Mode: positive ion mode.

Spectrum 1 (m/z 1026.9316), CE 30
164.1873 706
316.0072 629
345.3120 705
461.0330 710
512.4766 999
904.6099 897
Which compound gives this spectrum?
Tentative composition C66H122NO6+. The selected precursor is its M+2 isotope peak. Retention time: 1270 s.

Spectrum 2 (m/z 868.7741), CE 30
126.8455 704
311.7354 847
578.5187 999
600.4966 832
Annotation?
Tentative composition C56H102NO5+. Another ion of the same compound would help confirm this. Retention time: 1267 s.

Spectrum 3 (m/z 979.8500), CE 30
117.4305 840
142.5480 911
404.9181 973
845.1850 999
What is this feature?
Tentative composition C63H112NO6+. The selected precursor is its M+1 isotope peak. Retention time: 1276 s.

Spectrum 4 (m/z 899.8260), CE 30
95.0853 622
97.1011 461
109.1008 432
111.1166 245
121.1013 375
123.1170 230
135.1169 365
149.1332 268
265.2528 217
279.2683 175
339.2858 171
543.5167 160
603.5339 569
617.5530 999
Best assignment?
Fragments with one fitting formula: 135.1169 C10H15+, 123.1170 C9H15+, 121.1013 C9H13+, 111.1166 C8H15+, 109.1008 C8H13+, 97.1011 C7H13+, 95.0853 C7H11+. No formula scored well. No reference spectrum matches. Retention time: 1276 s.

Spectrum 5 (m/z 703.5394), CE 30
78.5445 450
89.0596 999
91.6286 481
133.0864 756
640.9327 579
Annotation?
Tentative composition C35H76NO12+. The selected precursor is its M+1 isotope peak. Retention time: 1276 s.

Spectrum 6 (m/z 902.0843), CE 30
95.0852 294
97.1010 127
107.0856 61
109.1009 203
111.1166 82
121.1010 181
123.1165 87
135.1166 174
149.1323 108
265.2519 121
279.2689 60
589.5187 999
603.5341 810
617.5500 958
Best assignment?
Fragments with one fitting formula: 149.1323 C11H17+, 135.1166 C10H15+, 123.1165 C9H15+, 121.1010 C9H13+, 111.1166 C8H15+, 109.1009 C8H13+, 107.0856 C8H11+, 97.1010 C7H13+, 95.0852 C7H11+. No formula scored well. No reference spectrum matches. Retention time: 1276 s.

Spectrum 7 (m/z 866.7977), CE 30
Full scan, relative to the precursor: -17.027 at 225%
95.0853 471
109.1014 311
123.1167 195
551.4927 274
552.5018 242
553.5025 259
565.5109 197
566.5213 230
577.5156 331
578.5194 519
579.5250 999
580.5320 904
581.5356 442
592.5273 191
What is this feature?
Fragments with one fitting formula: 123.1167 C9H15+, 109.1014 C8H13+, 95.0853 C7H11+. No formula scored well. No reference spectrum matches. Retention time: 1268 s.

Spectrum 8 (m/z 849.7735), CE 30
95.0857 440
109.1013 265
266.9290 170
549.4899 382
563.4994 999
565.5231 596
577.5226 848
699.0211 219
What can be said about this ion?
Ion formula C53H102NO6+; adduct and structure open. The selected precursor is its M+1 isotope peak. Retention time: 1276 s.

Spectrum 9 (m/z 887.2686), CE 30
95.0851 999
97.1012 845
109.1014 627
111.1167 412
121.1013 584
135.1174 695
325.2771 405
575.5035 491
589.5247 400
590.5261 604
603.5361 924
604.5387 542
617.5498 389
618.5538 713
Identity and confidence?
Fragments with one fitting formula: 121.1013 C9H13+, 111.1167 C8H15+, 109.1014 C8H13+, 97.1012 C7H13+, 95.0851 C7H11+. No formula scored well. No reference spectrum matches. Retention time: 1273 s.

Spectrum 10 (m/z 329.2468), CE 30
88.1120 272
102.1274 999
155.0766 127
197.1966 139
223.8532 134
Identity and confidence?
Fragments with one fitting formula: 102.1274 C6H16N+, 88.1120 C5H14N+. No formula scored well. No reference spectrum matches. Retention time: 1278 s.

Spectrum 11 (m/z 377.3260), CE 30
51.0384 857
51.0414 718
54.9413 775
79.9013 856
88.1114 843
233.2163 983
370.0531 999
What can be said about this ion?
Tentative composition C21H45O5+. Another ion of the same compound would help confirm this. Much of the strong signal is not assigned to this ion. Retention time: 1281 s.

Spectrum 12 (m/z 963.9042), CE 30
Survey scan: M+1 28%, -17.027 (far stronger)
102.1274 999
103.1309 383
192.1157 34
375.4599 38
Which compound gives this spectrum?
Tentative composition C60H119N2O6+. Another ion of the same compound would help confirm this. Retention time: 1268 s.
Peak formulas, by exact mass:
102.1274 C6H16N+

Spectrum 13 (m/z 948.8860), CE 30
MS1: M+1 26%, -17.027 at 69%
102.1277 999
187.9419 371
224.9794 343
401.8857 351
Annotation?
Tentative composition C60H116NO6+. The selected precursor is its M+2 isotope peak. Retention time: 1269 s.

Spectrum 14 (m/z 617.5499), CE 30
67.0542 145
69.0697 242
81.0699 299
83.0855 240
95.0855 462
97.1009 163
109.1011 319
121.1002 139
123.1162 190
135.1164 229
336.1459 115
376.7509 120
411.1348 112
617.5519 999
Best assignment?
Tentative composition C40H73O4+. Retention time: 1279 s.
Peak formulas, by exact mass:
67.0542 C5H7+
69.0697 C5H9+
81.0699 C6H9+
83.0855 C6H11+
95.0855 C7H11+
97.1009 C7H13+
109.1011 C8H13+
121.1002 C9H13+
123.1162 C9H15+
135.1164 C10H15+
617.5519 C40H73O4+ precursor

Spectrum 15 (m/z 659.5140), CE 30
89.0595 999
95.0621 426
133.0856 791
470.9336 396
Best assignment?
Ion C33H72NO11+, likely [M+NH4]+ of C33H68O11; structure open. Likely class: Organooxygen compounds. The selected precursor is its M+1 isotope peak. Retention time: 1267 s.

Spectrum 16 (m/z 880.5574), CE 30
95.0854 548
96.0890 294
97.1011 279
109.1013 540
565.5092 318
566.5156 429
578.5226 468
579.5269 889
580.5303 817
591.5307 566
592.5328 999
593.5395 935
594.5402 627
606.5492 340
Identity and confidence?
Fragments with one fitting formula: 109.1013 C8H13+, 97.1011 C7H13+, 95.0854 C7H11+. No formula scored well. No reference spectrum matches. Retention time: 1273 s.

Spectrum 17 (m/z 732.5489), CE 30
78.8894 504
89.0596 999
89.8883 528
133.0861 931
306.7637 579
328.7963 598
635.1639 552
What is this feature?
Tentative composition C36H78NO13+. A better scan would help confirm this. Much of the strong signal is not assigned to this ion. Retention time: 1276 s.

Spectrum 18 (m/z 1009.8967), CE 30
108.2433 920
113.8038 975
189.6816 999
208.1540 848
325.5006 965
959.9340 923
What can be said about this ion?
Tentative composition C65H118NO6+. The selected precursor is its M+1 isotope peak. Retention time: 1270 s.

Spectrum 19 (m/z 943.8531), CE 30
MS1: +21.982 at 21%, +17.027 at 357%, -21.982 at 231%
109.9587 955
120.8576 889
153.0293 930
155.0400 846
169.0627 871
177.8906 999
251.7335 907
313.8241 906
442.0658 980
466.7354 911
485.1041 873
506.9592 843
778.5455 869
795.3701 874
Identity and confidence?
Ion formula C60H112NO6+; adduct and structure open. The selected precursor is its M+1 isotope peak. Retention time: 1265 s.

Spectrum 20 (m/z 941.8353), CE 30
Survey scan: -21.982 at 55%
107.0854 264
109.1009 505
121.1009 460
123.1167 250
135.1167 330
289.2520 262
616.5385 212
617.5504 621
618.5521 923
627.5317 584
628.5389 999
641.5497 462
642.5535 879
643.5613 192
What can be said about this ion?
Ion formula C60H110NO6+; adduct and structure open. The selected precursor is its M+1 isotope peak. Retention time: 1266 s.

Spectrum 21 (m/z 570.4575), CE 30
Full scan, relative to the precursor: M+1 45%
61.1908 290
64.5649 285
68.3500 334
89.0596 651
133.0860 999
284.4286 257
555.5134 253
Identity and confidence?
Ion C29H64NO9+, likely [M+NH4]+ of C29H60O9; structure open. A better scan would help confirm this. Retention time: 1265 s.
Ranked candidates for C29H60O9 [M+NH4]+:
CCCCCCCCCCCCCOCCOCCOCCOCCOCCOCCOCCOCCO, p=0.29
CC(C)CCCCCCCCCCOCCOCCOCCOCCOCCOCCOCCOCCO, p=0.04
CCCCCCCCCCCCOCC(C)OCCOCCOCCOCCOCCOCCOCCO, p=0.03
other, p=0.64
Peak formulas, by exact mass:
89.0596 C4H9O2+
133.0860 C6H13O3+

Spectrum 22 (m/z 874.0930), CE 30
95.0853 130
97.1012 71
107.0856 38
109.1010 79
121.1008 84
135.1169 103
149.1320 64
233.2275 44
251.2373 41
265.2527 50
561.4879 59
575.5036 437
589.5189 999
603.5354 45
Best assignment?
Fragments with one fitting formula: 149.1320 C11H17+, 135.1169 C10H15+, 121.1008 C9H13+, 109.1010 C8H13+, 97.1012 C7H13+, 95.0853 C7H11+. No formula scored well. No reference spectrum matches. Retention time: 1265 s.

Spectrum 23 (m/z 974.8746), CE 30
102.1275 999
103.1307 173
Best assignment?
Tentative composition C61H116NO7+. Another ion of the same compound would help confirm this. Retention time: 1265 s.
Peak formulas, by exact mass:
102.1275 C6H16N+

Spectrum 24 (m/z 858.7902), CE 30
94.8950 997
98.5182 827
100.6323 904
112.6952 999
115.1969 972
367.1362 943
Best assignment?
Tentative composition C55H104NO5+. Another ion of the same compound would help confirm this. Much of the strong signal is not assigned to this ion. Retention time: 1273 s.

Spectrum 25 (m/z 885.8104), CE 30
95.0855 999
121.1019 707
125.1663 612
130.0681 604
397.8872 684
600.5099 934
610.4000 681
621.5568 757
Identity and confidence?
Tentative composition C57H106NO5+. The selected precursor is its M+1 isotope peak. Retention time: 1279 s.

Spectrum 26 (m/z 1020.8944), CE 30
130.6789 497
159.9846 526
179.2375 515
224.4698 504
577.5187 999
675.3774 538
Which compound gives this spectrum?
Tentative composition C66H118NO6+. A better scan would help confirm this. Much of the strong signal is not assigned to this ion. Retention time: 1266 s.

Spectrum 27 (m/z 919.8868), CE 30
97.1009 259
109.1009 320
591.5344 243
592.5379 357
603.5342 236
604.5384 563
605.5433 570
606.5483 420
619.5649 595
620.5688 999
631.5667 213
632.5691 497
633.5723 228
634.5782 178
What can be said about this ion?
Fragments with one fitting formula: 109.1009 C8H13+, 97.1009 C7H13+. No formula scored well. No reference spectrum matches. Retention time: 1282 s.

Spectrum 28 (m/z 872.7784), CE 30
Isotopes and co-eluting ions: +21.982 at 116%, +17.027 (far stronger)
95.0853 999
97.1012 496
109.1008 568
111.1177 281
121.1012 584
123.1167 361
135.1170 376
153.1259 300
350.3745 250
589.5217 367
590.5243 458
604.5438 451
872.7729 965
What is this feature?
Tentative composition C56H103O6+. Retention time: 1267 s.

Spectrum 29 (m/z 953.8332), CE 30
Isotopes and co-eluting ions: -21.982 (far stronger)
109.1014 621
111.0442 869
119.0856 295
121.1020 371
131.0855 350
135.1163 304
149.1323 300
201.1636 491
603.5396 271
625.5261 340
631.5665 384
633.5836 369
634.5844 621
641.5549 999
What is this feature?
Tentative composition C61H110NO6+. The selected precursor is its M+1 isotope peak. Retention time: 1274 s.

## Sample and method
Species: Caenorhabditis elegans
Mass spectrometer: Thermo Orbitrap ID-X Tribrid
Material: whole worms (day 1 adults)
Time: day 1 adult
Method: positive mode lipidomics, C18
Medium: NGM plates with OP50, 51 mM NaCl
Genotype: wild type
Run details: sample source: C.Elegans tissue
Study: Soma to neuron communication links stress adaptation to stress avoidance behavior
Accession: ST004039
